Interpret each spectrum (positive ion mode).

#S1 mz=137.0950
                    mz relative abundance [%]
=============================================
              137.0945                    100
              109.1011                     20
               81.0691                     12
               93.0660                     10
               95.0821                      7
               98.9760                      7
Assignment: Likely formula C9H12O ([M+H]+, ion C9H13O+). tR 250 s.

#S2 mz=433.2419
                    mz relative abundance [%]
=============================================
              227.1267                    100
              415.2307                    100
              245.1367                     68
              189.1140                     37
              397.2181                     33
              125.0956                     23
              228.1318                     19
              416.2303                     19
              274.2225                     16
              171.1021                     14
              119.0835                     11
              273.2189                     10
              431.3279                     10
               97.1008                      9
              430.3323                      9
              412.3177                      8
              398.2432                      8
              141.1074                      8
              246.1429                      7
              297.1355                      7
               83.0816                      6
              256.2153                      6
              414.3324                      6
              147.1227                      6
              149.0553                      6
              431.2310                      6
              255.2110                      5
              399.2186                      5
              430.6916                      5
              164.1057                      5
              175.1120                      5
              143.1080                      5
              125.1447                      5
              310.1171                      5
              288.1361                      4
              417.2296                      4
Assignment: Best ion formula, uncertain: C21H37O9+. tR 252 s.

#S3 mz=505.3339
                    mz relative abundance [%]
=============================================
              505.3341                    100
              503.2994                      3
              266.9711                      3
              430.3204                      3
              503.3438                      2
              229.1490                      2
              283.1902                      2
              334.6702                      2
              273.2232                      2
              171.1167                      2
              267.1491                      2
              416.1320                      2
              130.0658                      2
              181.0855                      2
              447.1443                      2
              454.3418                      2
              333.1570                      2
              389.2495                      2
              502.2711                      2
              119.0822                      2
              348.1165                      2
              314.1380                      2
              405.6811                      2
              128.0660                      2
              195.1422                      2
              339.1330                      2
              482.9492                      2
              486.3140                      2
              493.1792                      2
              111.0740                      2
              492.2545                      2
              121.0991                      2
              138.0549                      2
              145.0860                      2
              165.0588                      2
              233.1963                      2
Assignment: Best ion formula, uncertain: C24H50NaO9+. Another ion of the same compound would help confirm this. tR 256 s.

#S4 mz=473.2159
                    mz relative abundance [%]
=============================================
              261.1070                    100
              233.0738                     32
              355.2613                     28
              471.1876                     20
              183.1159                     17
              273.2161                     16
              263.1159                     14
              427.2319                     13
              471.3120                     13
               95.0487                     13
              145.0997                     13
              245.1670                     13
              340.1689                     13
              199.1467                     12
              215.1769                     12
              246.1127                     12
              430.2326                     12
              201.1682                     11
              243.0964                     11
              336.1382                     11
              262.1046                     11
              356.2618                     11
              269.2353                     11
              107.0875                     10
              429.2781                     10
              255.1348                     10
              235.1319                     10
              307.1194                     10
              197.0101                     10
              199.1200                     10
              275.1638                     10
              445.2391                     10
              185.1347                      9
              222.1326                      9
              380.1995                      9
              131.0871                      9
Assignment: Best ion formula, uncertain: C26H33O8+. A better scan would help confirm this. Some main peaks are unassigned, so the spectrum may be mixed. tR 254 s.

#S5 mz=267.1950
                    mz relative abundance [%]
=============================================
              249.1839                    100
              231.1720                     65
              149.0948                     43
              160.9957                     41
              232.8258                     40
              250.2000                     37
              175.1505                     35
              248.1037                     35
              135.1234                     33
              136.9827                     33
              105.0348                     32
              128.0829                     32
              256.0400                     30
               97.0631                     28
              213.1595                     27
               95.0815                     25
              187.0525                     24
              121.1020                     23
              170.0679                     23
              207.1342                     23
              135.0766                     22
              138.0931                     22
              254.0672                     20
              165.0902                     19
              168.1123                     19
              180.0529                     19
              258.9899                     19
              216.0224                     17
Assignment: Ion formula C16H27O3+; adduct and structure open. tR 245 s.

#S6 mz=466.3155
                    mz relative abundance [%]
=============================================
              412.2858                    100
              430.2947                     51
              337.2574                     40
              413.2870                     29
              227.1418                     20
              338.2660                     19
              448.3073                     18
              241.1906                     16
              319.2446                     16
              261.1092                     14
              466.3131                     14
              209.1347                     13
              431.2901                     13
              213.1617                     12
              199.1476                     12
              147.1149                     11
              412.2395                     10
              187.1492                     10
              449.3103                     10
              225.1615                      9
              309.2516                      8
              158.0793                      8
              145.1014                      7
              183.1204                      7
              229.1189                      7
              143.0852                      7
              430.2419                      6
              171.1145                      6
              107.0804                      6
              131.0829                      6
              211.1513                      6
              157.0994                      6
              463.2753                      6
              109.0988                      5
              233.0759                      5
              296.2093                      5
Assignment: [M+H]+ of C26H43NO6, probably glycocholic acid, CC(CCC(=O)NCC(=O)O)C1CCC2C3C(O)CC4CC(O)CCC4(C)C3CC(O)C12C. tR 247 s.

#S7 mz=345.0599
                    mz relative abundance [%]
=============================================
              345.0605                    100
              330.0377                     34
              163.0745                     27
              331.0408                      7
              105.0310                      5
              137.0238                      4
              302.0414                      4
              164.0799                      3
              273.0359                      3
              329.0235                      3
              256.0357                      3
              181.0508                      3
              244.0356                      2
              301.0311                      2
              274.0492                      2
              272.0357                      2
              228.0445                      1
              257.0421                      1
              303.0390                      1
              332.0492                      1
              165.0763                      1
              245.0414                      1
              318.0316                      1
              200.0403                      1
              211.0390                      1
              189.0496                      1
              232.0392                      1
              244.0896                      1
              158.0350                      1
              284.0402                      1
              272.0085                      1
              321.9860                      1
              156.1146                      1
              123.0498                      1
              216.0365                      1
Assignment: Ion formula C17H13O8+; adduct and structure open. A better scan would help confirm this. tR 246 s.

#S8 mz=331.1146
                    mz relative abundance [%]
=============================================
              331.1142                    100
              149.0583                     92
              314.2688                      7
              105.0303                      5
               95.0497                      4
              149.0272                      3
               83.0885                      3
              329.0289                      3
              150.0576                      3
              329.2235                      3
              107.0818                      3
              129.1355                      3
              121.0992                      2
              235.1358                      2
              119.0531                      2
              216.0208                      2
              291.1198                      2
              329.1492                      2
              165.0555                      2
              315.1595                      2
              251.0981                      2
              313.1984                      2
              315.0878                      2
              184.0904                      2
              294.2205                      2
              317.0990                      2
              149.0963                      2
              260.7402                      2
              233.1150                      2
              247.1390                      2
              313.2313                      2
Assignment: Best ion formula, uncertain: C16H20NaO6+. tR 248 s.

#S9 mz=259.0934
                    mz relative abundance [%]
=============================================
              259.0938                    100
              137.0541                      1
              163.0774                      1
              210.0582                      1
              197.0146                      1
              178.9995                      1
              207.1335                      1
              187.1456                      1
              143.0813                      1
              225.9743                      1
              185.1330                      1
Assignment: Best ion formula, uncertain: C13H16NaO4+. A better scan would help confirm this. tR 249 s.

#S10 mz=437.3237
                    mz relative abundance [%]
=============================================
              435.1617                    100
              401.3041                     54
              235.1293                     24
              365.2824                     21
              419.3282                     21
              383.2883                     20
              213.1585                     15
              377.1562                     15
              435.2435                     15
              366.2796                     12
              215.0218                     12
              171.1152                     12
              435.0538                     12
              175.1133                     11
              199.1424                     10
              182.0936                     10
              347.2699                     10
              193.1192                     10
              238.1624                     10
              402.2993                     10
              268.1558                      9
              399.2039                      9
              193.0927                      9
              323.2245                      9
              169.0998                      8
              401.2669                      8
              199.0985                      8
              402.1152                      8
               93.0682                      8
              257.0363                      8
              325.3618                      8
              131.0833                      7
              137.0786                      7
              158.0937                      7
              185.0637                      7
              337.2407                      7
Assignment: Best ion formula, uncertain: C26H45O5+. A better scan would help confirm this. tR 249 s.

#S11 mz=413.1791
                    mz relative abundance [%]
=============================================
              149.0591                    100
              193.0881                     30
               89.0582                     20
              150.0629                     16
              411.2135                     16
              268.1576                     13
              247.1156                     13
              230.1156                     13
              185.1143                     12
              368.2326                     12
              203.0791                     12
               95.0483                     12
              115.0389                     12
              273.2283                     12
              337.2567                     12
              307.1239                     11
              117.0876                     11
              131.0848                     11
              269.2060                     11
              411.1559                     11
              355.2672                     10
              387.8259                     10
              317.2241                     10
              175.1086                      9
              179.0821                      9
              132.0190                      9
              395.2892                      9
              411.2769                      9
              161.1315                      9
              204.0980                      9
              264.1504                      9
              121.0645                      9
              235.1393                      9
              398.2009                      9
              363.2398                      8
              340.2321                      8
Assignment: Best ion formula, uncertain: C21H25N4O5+. A better scan would help confirm this. tR 247 s.

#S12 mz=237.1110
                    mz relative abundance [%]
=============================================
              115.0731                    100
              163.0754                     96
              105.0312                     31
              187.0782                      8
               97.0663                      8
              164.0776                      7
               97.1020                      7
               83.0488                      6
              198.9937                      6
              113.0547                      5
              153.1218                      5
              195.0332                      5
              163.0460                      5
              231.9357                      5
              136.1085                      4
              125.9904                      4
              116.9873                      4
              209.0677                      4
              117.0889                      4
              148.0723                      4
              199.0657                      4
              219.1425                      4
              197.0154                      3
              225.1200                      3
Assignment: Ion formula C13H17O4+; adduct and structure open. A better scan would help confirm this. Some main peaks are unassigned, so the spectrum may be mixed. tR 248 s.

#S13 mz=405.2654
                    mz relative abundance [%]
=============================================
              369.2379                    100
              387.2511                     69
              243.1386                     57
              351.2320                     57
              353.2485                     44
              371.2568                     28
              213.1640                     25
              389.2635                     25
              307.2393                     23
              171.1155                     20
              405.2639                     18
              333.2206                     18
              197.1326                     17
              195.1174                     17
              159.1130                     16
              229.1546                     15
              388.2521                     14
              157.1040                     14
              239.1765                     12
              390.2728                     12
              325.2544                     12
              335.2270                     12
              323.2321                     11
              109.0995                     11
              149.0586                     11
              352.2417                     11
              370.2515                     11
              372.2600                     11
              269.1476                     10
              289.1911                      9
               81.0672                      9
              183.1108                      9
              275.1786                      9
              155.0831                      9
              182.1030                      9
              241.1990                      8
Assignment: Best ion formula, uncertain: C24H37O5+. Another ion of the same compound would help confirm this. tR 254 s.

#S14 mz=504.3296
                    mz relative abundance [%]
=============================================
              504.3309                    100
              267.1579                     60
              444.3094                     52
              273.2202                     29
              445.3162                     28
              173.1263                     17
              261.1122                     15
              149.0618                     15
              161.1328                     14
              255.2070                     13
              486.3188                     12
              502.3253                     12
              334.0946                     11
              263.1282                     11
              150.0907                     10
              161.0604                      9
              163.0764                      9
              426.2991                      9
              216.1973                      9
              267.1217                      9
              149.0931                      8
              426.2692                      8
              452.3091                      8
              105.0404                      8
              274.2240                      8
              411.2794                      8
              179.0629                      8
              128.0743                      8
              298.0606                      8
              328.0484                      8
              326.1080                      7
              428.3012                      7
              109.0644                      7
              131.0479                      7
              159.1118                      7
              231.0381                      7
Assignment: Best ion formula, uncertain: C29H46NO6+. A better scan would help confirm this. tR 246 s.

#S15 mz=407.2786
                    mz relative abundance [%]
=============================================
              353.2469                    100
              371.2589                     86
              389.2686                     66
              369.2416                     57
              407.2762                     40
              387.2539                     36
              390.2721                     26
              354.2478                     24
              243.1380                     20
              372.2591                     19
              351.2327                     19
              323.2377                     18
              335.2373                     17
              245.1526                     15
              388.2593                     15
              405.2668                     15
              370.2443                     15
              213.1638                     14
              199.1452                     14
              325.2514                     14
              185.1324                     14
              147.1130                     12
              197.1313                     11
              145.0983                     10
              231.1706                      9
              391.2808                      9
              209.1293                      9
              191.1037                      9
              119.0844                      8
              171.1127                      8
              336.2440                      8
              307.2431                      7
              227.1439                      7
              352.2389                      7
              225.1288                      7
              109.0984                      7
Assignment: Ion formula C24H39O5+; adduct and structure open. A better scan would help confirm this. tR 255 s.

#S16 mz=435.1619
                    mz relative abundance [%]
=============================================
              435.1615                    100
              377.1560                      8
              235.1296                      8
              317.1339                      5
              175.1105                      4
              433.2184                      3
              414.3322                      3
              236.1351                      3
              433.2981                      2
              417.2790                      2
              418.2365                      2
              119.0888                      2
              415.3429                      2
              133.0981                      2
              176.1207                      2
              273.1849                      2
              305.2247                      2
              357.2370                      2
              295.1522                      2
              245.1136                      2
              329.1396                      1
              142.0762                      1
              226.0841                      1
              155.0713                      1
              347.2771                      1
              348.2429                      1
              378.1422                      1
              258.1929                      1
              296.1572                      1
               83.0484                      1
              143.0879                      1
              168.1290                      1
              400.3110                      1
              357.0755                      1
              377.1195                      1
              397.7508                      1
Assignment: Best ion formula, uncertain: C20H28NaO9+. tR 247 s.

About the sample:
Source: Homo sapiens
MS platform: maXis
Study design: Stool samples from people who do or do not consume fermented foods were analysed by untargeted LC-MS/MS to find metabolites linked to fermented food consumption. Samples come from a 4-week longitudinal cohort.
Material: feces
Data set: Danone fermentation study
